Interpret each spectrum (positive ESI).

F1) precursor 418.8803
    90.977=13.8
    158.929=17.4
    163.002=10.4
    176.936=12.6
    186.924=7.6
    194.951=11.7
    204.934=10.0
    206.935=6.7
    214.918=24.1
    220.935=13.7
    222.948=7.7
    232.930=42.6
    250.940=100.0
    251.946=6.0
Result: Likely inorganic or metal-containing ion. (p = 0.80). RT 735 s.

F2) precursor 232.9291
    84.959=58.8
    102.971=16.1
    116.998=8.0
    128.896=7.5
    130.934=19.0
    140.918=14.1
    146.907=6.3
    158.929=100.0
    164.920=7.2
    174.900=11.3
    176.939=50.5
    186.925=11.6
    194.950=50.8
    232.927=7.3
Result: Likely inorganic or metal-containing ion. (p = 0.80). RT 737 s.

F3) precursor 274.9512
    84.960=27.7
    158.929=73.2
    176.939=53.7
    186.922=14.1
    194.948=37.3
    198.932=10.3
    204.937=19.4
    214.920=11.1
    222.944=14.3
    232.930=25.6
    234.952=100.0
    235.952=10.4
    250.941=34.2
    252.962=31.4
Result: Likely inorganic or metal-containing ion. (p = 0.80). RT 743 s.

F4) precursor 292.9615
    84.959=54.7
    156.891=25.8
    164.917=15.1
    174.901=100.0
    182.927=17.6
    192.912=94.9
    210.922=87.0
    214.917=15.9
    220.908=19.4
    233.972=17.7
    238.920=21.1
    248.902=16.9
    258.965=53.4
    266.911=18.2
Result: Likely inorganic or metal-containing ion. (p = 0.80). RT 744 s.

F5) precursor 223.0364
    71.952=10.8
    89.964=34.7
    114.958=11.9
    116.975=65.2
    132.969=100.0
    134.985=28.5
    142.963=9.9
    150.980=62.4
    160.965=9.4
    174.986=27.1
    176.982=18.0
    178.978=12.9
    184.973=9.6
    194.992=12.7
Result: Likely inorganic or metal-containing ion. (p = 0.80). RT 748 s.

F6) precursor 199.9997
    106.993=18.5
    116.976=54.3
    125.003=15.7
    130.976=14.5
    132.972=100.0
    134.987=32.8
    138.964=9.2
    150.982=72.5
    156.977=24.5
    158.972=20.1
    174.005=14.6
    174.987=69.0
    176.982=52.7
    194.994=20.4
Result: Likely inorganic or metal-containing ion. (p = 0.80). RT 751 s.

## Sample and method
Organism: Homo sapiens
Mass spectrometer: impact
Run type: standard
Method: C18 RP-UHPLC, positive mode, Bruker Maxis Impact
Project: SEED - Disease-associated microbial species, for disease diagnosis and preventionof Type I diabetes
